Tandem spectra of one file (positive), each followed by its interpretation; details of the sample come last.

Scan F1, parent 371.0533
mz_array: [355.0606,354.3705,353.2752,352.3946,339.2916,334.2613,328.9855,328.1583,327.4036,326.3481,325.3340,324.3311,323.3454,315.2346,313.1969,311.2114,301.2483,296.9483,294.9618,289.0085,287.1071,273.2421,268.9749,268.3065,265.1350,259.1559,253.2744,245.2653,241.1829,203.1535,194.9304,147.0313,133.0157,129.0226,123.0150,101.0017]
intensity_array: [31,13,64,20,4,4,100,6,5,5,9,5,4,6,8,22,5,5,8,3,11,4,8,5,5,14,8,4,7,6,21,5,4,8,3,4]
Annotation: Likely metal adduct ion. A better scan would help confirm this. Retention 1803 s.

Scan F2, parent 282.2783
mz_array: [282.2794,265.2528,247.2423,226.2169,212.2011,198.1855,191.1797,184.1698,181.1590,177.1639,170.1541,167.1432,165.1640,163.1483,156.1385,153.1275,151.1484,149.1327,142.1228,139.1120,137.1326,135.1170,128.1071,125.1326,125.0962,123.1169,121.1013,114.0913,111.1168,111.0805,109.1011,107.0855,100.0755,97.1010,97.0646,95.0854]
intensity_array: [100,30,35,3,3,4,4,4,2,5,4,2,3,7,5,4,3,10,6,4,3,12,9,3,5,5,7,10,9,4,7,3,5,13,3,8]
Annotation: Fragment formulas: 265.2528 C18H33O+, 247.2423 C18H31+, 97.1010 C7H13+. Tentatively the lipid FA 18:1 amide (C18H35NO, [M+H]+). Retention 1746 s.

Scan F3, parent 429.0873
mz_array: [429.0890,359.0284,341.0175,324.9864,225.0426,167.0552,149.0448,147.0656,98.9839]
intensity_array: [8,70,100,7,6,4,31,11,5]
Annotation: Likely siloxane background ion. Retention 1750 s.

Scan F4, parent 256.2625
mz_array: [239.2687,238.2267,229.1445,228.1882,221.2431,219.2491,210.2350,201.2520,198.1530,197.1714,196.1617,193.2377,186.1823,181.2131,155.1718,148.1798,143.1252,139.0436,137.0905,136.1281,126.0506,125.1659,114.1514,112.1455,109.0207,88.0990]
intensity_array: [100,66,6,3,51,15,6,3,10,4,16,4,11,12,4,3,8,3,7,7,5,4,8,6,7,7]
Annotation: Best ion formula, uncertain: C16H34NO+. A better scan would help confirm this. Some main peaks are unassigned, so the spectrum may be mixed. Retention 1782 s.

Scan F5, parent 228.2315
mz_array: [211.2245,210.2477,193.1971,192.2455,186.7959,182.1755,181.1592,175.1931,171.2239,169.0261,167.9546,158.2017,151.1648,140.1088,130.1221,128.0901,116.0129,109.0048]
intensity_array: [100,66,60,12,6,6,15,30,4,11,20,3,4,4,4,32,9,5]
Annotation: Best ion formula, uncertain: C14H30NO+. Some main peaks are unassigned, so the spectrum may be mixed. Retention 1789 s.

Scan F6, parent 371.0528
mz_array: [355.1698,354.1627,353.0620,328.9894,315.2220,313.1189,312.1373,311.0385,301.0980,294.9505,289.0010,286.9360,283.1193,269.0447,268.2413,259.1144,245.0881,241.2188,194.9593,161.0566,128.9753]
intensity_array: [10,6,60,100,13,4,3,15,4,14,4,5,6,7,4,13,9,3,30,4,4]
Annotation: Likely metal adduct ion. A better scan would help confirm this. Retention 1733 s.

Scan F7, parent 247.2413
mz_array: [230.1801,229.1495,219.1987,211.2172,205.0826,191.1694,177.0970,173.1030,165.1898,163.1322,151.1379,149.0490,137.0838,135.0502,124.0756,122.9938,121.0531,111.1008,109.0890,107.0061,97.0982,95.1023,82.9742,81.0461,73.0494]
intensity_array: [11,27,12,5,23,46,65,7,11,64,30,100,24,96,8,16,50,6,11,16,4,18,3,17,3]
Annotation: Composition C18H31+; not identified further. A better scan would help confirm this. Some main peaks are unassigned, so the spectrum may be mixed. Retention 1778 s.

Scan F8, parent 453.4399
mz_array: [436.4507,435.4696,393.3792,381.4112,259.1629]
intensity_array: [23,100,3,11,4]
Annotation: Best ion formula, uncertain: C28H57N2O2+. A better scan would help confirm this. Some main peaks are unassigned, so the spectrum may be mixed. Retention 1800 s.

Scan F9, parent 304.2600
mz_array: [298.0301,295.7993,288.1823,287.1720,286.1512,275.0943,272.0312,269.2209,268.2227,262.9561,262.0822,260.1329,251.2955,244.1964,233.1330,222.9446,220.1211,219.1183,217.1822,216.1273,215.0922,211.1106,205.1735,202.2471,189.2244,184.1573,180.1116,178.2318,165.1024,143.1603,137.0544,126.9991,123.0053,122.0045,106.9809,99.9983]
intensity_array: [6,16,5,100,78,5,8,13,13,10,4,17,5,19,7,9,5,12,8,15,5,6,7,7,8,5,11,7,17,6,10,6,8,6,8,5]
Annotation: Best ion formula, uncertain: C18H35NNaO+. Another ion of the same compound would help confirm this. Some main peaks are unassigned, so the spectrum may be mixed. Retention 1792 s.

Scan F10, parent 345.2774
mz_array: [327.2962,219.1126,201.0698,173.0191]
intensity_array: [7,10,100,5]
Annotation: Composition C23H37O2+; not identified further. A better scan would help confirm this. Some main peaks are unassigned, so the spectrum may be mixed. Retention 1734 s.

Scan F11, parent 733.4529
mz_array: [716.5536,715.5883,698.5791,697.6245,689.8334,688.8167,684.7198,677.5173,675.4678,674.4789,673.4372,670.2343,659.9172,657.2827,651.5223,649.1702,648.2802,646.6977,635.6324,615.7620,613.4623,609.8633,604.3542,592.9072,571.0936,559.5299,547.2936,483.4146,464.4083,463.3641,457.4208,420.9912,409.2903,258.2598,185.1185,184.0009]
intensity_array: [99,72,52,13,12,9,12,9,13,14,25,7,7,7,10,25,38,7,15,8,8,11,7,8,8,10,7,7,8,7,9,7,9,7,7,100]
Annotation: Best ion formula, uncertain: C41H65O11+. A better scan would help confirm this. Some main peaks are unassigned, so the spectrum may be mixed. Retention 1736 s.

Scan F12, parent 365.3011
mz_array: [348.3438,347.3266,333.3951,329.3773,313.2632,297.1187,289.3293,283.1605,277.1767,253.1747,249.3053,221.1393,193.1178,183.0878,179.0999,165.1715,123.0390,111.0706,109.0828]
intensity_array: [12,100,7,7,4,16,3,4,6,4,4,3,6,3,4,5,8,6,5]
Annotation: Best ion formula, uncertain: C21H42NaO3+. Another ion of the same compound would help confirm this. Retention 1775 s.

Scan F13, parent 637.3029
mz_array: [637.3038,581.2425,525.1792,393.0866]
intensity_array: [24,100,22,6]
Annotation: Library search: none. Formula candidates: C27H50NaO15+ (score 0.53, explains 94%); C33H49O10S+ (score 0.08, explains 94%). The first would be C27H50O15 as [M+Na]+. Assuming C27H50NaO15+: assigned ions: 581.2425 C23H42NaO15+, 525.1792 C19H34NaO15+. Mass differences fit C4H8 to 581.2425. Retention 1786 s.

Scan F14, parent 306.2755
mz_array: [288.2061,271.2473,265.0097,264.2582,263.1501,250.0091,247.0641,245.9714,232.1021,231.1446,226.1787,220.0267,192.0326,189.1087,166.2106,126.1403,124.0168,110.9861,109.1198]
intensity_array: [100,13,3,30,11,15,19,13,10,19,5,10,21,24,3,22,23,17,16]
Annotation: Best ion formula, uncertain: C18H37NNaO+. Another ion of the same compound would help confirm this. Retention 1780 s.

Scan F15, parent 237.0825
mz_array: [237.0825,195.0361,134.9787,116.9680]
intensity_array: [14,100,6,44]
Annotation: Reads as calcium adduct ion (CaC8H21O3S+). Retention 1790 s.

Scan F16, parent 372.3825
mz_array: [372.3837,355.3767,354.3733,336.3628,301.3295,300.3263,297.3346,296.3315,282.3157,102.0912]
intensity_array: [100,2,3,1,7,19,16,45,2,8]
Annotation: C23H50NO2+; most likely C23H49NO2 as [M+H]+. No structure assigned. Retention 1759 s.

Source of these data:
Source: Homo sapiens
Instrument: LTQ Orbitrap Velos
Study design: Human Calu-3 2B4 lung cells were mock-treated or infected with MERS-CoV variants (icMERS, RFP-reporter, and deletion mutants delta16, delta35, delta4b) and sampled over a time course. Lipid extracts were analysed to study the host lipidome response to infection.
Sample metadata: treatment: mock infection; method: lipidomics, positive mode; time: 24 hours; material: Calu-3 2B4 cells
Study: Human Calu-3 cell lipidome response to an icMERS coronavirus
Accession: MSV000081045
